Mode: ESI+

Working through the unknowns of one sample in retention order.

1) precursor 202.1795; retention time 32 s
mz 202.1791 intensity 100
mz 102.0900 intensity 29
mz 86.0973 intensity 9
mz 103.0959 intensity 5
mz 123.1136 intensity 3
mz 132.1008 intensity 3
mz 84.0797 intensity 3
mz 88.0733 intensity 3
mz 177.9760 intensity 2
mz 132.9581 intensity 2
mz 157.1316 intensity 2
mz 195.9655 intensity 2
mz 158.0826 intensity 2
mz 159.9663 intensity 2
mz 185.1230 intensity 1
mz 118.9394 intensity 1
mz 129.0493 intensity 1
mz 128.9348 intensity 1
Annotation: Best ion formula, uncertain: C11H24NO2+. This spectrum alone may not be enough to confirm it.

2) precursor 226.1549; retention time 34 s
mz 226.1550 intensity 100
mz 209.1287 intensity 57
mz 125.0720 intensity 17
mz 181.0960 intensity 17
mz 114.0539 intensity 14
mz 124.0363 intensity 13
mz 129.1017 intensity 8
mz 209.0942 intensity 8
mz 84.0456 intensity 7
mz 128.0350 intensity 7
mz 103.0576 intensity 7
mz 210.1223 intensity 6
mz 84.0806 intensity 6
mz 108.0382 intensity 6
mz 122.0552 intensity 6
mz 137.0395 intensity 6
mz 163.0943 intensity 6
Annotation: Best ion formula, uncertain: C11H20N3O2+.
Assigned peaks: 84.0806 = C5H10N+; 114.0539 = C5H8NO2+; 129.1017 = C6H13N2O+ (C5H7NO lost); 181.0960 = C9H13N2O2+ (C2H7N lost); 209.1287 = C11H17N2O2+ (NH3 lost); 210.1223 = C10H16N3O2+ (CH4 lost); 226.1550 = C11H20N3O2+ precursor

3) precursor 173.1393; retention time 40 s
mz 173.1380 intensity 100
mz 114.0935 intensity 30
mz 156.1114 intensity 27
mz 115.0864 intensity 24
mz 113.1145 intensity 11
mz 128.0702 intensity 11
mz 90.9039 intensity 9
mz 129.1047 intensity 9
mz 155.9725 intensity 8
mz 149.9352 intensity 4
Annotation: Precursor loses NH3 to 156.1114. By mass alone: 115.0864 C5H11N2O+. No confident formula. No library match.

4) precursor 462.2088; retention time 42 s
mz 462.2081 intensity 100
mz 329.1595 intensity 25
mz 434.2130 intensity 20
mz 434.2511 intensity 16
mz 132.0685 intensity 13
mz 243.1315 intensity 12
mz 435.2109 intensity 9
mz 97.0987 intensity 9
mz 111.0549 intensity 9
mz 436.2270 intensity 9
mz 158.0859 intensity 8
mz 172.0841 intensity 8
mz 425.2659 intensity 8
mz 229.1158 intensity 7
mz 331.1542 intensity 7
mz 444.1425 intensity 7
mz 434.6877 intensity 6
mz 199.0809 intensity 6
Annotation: Precursor loses CO to 434.2130. By mass alone: 111.0549 C5H7N2O+. No confident formula. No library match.

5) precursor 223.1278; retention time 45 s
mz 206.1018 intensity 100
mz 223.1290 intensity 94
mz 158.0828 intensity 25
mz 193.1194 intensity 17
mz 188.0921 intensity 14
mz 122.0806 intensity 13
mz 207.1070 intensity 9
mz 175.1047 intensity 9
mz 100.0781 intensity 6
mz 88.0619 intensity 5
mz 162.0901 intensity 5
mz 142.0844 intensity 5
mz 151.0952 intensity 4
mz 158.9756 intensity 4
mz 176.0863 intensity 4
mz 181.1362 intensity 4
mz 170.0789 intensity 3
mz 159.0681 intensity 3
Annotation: Best ion formula, uncertain: C8H19N2O5+. This spectrum alone may not be enough to confirm it.
Assigned peaks: 122.0806 = C4H12NO3+; 151.0952 = C6H15O4+ (C2H4N2O lost); 188.0921 = C8H14NO4+ (H2O + NH3 lost); 206.1018 = C8H16NO5+ (NH3 lost); 223.1290 = C8H19N2O5+ precursor

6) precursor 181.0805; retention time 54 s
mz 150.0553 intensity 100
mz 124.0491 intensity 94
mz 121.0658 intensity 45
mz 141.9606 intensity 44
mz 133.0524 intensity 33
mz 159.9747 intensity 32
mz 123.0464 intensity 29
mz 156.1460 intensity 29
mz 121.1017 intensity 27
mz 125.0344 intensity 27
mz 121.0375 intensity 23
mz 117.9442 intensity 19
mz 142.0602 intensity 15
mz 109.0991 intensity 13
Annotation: No confident formula. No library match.

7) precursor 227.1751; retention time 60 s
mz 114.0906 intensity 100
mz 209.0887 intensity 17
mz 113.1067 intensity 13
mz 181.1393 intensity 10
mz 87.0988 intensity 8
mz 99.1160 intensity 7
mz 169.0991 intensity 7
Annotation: Best ion formula, uncertain: C12H23N2O2+.
Assigned peaks: 99.1160 = C7H15+; 113.1067 = C6H13N2+; 114.0906 = C6H12NO+

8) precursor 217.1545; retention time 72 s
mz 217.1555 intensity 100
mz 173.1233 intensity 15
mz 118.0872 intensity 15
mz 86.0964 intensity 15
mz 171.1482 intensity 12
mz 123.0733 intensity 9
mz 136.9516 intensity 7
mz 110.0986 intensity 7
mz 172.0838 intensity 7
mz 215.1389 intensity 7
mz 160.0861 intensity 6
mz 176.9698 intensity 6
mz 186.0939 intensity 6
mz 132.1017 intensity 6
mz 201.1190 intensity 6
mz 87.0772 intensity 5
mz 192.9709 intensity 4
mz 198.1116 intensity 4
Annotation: Best ion formula, uncertain: C10H21N2O3+. This scan alone may not settle the call.

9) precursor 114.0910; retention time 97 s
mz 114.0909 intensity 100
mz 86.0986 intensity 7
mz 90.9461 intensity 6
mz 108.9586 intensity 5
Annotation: Best ion formula, uncertain: C6H12NO+.

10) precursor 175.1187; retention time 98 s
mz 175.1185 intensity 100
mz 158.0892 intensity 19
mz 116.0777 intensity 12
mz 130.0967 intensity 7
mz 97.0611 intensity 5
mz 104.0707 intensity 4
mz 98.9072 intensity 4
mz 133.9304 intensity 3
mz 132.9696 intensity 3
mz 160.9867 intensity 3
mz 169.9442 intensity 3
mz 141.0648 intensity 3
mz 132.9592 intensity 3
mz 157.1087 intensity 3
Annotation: Likely formula C6H14N4O2 ([M+H]+, ion C6H15N4O2+).

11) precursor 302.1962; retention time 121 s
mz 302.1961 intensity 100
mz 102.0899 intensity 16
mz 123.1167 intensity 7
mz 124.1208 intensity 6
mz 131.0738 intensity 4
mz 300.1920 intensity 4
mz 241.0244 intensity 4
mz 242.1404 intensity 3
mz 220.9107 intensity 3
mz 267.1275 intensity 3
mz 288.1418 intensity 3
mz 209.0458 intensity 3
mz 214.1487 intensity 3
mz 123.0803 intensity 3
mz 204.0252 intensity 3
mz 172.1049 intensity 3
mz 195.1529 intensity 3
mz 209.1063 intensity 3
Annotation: By mass alone: 123.1167 C9H15+, 123.0803 C8H11O+. No confident formula. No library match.

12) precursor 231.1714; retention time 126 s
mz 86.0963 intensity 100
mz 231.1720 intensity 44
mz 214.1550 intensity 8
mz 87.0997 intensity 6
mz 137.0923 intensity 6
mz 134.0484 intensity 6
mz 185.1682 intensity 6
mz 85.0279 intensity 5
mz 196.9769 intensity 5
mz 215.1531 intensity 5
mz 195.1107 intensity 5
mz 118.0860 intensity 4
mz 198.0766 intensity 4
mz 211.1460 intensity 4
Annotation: Likely formula C11H22N2O3 ([M+H]+, ion C11H23N2O3+). Likely class: Carboxylic acids and derivatives. This scan alone may not settle the call.
Assigned peaks: 85.0279 = C4H5O2+; 86.0963 = C5H12N+; 118.0860 = C5H12NO2+; 137.0923 = C4H13N2O3+ (C7H10 lost); 231.1720 = C11H23N2O3+ precursor
Ranked candidates for C11H22N2O3 [M+H]+: CCCCNCC(=O)NC(C(=O)O)C(C)C: 27%; Leucylvaline, CC(C)CC(N)C(=O)NC(C(=O)O)C(C)C: 10%; H-Ile-Val-OH, CCC(C)C(N)C(=O)NC(C(=O)O)C(C)C: 6%; Valylleucine, CC(C)CC(NC(=O)C(N)C(C)C)C(=O)O: 3%; not listed: 54%

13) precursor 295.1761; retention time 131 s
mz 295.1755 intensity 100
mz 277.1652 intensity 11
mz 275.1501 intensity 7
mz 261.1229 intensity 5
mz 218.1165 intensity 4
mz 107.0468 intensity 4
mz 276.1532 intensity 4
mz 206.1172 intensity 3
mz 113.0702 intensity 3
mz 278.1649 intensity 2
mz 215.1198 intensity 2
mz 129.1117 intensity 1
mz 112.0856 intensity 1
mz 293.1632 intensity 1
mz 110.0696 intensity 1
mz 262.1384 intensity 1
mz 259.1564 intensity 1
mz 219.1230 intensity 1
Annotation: Precursor loses H2O to 277.1652. Tentative formulas, best first: C14H23N4O3+ (41% of fragment height). If right, neutral C14H22N4O3, [M+H]+. Assuming C14H23N4O3+: fragment formulas: 277.1652 C14H21N4O2+, 219.1230 C11H15N4O+, 218.1165 C13H16NO2+, 206.1172 C12H16NO2+, 113.0702 C5H9N2O+. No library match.

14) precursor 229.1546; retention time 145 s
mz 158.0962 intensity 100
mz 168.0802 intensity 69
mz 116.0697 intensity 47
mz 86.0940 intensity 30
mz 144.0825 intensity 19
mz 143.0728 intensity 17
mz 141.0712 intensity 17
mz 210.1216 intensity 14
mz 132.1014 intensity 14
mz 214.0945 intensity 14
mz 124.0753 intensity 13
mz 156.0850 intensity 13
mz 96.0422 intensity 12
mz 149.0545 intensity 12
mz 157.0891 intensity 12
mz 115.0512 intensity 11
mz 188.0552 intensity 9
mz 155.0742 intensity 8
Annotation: By mass alone: 132.1014 C6H14NO2+, 124.0753 C7H10NO+, 116.0697 C5H10NO2+. No confident formula. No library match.

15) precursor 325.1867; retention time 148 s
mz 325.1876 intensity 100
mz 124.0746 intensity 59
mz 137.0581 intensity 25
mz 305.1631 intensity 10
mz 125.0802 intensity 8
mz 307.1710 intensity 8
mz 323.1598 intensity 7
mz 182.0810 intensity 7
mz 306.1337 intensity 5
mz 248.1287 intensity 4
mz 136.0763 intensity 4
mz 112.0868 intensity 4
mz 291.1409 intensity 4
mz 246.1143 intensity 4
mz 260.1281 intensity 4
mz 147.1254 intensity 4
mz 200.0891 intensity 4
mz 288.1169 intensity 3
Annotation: By mass alone: 112.0868 C5H10N3+. Tentative formulas, best first: C15H25N4O4+ (48% of fragment height). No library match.
